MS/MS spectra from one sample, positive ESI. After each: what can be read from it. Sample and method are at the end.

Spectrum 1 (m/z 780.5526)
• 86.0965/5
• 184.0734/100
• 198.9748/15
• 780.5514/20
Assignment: Ion C44H79NO8P+, likely [M+H]+ of C44H78NO8P; structure open. Likely class: Glycerophospholipids. RT = 1229 s

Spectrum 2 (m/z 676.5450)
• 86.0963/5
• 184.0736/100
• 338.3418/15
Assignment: Likely the lipid SM 32:1;O2 (C37H75N2O6P, [M+H]+). The selected precursor is its M+1 isotope peak. RT = 1076 s

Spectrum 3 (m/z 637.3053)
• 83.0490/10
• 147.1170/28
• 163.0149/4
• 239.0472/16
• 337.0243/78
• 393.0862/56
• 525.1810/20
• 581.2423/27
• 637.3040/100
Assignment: Tentatively CC(C)(C)c1ccc(OP2(=O)OCC3(CO2)COP(=O)(Oc2ccc(C(C)(C)C)cc2C(C)(C)C)OC3)c(C(C)(C)C)c1 (C33H50O8P2, [M+H]+). RT = 943 s.
Ranked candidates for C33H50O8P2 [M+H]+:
  CC(C)(C)c1ccc(OP2(=O)OCC3(CO2)COP(=O)(Oc2ccc(C(C)(C)C)cc2C(C)(C)C)OC3)c(C(C)(C)C)c1 (0.63)
  not listed (0.37)

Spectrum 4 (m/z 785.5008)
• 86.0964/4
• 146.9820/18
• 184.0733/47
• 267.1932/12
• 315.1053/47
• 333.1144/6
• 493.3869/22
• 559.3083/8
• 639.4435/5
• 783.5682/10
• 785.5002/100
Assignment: Losses from the precursor: C6H10O4 to 639.4435. By mass alone: 86.0964 C5H12N+. RT = 1039 s

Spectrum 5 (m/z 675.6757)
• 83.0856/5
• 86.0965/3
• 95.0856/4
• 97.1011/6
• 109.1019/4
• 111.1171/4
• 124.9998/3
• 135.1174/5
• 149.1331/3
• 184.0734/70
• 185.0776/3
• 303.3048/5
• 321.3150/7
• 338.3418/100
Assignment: Possibly a dimer of the ion at 338.3418. By mass alone: 97.1011 C7H13+, 83.0856 C6H11+. RT = 1063 s

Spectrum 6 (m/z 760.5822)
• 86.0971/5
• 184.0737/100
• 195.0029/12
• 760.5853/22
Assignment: Ion C42H83NO8P+, likely [M+H]+ of C42H82NO8P; structure open. Likely class: Glycerophospholipids. RT = 1108 s

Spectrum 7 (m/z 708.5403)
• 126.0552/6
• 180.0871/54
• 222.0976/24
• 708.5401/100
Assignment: Likely Bacteriohopanetetrol carbapseudopentose ether, CC(CCC(O)C(O)C(O)COC1C(N)C(O)C(O)C1(O)CO)C1CCC2(C)C1CCC1(C)C2CCC2C3(C)CCCC(C)(C)C3CCC21C or a close isomer (C41H73NO8, [M+H]+). Likely class: Prenol lipids. RT = 864 s.
Ranked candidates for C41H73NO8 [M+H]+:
  Bacteriohopanetetrol carbapseudopentose ether, CC(CCC(O)C(O)C(O)COC1C(N)C(O)C(O)C1(O)CO)C1CCC2(C)C1CCC1(C)C2CCC2C3(C)CCCC(C)(C)C3CCC21C (0.14)
  not listed (0.86)

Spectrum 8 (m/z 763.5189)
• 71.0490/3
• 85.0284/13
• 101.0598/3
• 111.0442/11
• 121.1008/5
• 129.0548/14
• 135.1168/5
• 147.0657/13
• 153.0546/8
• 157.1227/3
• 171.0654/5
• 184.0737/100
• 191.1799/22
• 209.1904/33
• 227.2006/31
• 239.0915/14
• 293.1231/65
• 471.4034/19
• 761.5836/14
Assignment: By mass alone: 153.0546 C8H9O3+, 147.0657 C6H11O4+, 129.0548 C6H9O3+, 111.0442 C6H7O2+, 85.0284 C4H5O2+. RT = 1041 s

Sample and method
Sample origin: Mus musculus
Acquired on: impact II
Preparation in this study: Extracts of adherent cells and conditioned media analysed by LC-MS/MS on a Bruker impact II qTOF.
Treatment: exposed to B. thailandensis
Material: cells
Strain: LA-4
Time: 24 h post exposure
Data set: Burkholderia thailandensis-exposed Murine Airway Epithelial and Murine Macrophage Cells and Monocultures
